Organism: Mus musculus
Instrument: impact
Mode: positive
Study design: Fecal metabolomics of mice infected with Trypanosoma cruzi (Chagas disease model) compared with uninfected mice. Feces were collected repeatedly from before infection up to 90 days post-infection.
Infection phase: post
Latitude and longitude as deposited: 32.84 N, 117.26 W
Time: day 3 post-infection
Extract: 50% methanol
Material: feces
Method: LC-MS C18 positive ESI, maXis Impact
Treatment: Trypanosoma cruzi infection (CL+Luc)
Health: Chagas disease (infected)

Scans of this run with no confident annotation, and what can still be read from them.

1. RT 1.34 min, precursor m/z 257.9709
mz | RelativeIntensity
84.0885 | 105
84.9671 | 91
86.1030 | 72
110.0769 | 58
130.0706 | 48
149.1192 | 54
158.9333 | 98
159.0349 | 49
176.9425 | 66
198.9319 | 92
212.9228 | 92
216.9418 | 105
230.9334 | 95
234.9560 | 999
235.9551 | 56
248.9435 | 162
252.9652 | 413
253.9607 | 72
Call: Likely inorganic or metal-containing ion. Estimated probability 0.80.

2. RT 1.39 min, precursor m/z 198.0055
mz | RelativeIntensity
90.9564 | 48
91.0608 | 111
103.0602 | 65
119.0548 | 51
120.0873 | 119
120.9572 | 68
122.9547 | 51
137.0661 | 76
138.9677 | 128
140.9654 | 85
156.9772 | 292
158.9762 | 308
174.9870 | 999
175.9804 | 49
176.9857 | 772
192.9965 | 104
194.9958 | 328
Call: Likely inorganic or metal-containing ion. Estimated probability 0.80.

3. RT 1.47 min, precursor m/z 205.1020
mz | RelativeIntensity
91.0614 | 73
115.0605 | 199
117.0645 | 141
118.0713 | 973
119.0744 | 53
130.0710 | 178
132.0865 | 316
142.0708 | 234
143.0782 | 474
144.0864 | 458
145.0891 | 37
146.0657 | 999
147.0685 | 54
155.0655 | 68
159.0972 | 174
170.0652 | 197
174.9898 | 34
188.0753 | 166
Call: Losses from the precursor: NH3 to 188.0753, H2O + NH3 to 170.0652, CH2O2 to 159.0972, C2H5NO2 to 130.0710.

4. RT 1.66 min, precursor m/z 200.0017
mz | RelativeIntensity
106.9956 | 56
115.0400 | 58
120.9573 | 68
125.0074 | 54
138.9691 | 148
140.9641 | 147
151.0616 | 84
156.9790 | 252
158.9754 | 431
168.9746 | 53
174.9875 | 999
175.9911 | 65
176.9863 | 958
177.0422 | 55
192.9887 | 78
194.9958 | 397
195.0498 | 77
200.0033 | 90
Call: Likely inorganic or metal-containing ion. Estimated probability 0.80.

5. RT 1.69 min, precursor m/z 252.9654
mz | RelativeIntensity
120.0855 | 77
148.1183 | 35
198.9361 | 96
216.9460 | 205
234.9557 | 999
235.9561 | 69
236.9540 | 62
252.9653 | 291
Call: Likely inorganic or metal-containing ion. Estimated probability 0.80.

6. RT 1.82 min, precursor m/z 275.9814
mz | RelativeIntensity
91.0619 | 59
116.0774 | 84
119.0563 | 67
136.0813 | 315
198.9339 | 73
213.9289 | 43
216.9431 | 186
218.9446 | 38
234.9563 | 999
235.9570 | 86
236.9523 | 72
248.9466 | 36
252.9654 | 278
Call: Likely inorganic or metal-containing ion. Estimated probability 0.80.

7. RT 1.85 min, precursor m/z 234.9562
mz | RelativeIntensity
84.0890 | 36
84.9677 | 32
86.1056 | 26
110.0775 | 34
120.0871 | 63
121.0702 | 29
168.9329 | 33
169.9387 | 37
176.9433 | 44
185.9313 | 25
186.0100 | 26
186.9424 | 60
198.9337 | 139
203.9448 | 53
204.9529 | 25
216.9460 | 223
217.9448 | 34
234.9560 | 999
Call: Likely inorganic or metal-containing ion. Estimated probability 0.80.

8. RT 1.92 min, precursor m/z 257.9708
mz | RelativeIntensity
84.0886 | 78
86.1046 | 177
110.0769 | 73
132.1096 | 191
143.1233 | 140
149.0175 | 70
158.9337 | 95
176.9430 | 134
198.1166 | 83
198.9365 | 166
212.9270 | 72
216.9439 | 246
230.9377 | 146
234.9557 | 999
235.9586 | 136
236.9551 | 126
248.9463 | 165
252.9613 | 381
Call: Likely inorganic or metal-containing ion. A better scan would help confirm this. Estimated probability 0.78.

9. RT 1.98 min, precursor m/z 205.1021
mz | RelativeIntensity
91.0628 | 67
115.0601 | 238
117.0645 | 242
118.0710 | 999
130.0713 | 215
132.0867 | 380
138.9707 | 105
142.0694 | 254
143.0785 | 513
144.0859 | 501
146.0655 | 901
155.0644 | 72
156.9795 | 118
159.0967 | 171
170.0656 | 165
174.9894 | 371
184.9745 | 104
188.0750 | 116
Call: Losses from the precursor: NH3 to 188.0750, H2O + NH3 to 170.0656, CH2O2 to 159.0967.

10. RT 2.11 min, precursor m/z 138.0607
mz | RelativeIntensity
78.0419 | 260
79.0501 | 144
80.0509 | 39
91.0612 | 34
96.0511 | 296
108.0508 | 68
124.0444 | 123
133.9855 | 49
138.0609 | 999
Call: Losses from the precursor: CH2O to 108.0508, C2H2O to 96.0511.

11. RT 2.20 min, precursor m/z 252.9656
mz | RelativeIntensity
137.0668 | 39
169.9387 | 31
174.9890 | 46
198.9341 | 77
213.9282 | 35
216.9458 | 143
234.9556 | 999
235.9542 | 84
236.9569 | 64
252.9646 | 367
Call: Likely inorganic or metal-containing ion. Estimated probability 0.80.

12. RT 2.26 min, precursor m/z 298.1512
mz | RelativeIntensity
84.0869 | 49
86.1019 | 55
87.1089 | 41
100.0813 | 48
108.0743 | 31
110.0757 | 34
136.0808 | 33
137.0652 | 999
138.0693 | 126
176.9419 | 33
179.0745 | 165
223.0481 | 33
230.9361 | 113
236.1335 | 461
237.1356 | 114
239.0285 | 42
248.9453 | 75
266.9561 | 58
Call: Tentative formulas, best first: C15H24NO3S+ (score 0.17, explains 53%).

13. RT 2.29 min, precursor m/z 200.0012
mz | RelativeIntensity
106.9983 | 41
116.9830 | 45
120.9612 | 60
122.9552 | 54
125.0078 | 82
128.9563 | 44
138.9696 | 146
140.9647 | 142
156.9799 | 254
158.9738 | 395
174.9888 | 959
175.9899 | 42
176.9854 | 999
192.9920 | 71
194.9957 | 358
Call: Likely inorganic or metal-containing ion. Estimated probability 0.80.

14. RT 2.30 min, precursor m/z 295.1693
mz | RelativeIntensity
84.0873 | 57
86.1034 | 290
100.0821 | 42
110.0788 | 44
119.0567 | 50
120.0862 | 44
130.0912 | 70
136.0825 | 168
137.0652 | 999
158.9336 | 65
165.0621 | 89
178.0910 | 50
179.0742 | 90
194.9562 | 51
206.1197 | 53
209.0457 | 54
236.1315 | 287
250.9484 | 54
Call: Tentative composition C15H23N2O4+. A better scan would help confirm this. Much of the strong signal is not assigned to this ion.

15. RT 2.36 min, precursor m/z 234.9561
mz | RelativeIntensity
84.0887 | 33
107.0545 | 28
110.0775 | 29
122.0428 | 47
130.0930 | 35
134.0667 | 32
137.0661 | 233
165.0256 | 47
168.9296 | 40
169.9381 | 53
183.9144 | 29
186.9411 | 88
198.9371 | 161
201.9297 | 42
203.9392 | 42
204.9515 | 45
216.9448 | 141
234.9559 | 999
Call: Likely inorganic or metal-containing ion. A better scan would help confirm this. Estimated probability 0.76.

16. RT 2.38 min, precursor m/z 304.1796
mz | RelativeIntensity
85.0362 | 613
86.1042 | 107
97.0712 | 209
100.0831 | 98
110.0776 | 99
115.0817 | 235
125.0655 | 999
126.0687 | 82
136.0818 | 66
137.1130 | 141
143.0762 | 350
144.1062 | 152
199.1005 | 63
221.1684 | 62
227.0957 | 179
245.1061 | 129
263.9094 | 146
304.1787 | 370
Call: The ion is C14H26NO6+. Much of the strong signal is not assigned to this ion.

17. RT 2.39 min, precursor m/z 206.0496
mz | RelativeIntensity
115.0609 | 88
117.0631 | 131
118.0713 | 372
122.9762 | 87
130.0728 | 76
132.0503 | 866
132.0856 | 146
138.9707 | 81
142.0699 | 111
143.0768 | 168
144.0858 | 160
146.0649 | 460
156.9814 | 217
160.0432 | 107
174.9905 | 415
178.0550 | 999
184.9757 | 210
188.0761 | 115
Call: Losses from the precursor: CO to 178.0550, CH2O2 to 160.0432, C2H2O3 to 132.0503.

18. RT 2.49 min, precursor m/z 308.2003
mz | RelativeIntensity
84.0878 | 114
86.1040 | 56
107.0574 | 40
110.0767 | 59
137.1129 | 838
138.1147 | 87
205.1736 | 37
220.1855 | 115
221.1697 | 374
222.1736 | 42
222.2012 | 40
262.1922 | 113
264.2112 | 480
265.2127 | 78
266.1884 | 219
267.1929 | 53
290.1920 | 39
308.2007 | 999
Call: Tentative composition C16H26N3O3+. A better scan would help confirm this.

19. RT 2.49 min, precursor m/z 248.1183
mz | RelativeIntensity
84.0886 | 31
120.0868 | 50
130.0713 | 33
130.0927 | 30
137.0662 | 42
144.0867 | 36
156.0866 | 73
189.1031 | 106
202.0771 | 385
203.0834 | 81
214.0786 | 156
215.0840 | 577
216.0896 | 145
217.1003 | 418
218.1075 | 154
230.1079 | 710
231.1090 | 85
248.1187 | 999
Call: Losses from the precursor: H2O to 230.1079, CH2O to 218.1075, C2H6O to 202.0771.

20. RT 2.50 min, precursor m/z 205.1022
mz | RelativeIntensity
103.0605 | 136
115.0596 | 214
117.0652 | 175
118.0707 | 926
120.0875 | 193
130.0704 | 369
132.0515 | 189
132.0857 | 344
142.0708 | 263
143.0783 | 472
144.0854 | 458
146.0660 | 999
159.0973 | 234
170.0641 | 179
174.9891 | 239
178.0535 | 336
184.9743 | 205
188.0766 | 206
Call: Losses from the precursor: NH3 to 188.0766, H2O + NH3 to 170.0641, CH2O2 to 159.0973, C2H5NO2 to 130.0704.

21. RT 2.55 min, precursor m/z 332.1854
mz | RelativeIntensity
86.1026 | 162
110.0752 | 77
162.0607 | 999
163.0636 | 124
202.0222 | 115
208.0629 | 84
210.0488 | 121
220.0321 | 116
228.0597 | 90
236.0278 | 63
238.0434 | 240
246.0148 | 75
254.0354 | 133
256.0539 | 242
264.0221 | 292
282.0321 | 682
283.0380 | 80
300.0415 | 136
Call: Tentative composition C19H26NO4+. A better scan would help confirm this. Much of the strong signal is not assigned to this ion.

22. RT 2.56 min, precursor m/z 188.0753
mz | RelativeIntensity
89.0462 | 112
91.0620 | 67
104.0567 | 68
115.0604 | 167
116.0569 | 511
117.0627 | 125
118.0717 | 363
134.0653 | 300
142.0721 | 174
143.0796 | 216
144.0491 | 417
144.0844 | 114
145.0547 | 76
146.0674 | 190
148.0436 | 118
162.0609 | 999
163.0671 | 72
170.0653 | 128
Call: Losses from the precursor: H2O to 170.0653, CO2 to 144.0844.

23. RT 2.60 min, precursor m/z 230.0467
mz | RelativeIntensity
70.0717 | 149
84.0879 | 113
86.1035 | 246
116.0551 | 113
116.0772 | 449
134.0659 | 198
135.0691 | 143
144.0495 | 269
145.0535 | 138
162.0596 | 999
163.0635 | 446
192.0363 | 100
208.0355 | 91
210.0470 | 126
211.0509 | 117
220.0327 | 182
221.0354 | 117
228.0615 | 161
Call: Tentative composition C7H13NNaO4S+. This ion alone may not settle the call. Much of the strong signal is not assigned to this ion.

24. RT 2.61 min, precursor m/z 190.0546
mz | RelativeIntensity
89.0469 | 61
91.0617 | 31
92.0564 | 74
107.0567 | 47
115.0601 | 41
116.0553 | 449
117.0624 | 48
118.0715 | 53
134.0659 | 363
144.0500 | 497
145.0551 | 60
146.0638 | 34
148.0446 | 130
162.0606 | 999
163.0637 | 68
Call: Likely metal adduct ion. Estimated probability 0.68.

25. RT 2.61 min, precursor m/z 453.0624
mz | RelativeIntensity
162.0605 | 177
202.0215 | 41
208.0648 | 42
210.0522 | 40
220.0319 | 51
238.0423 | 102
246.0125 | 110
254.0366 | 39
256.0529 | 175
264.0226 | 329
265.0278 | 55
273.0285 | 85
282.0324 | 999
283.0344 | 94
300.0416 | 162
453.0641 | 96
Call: Tentative formulas, best first: C18H17N2O10S+ (score 0.24, explains 98%).
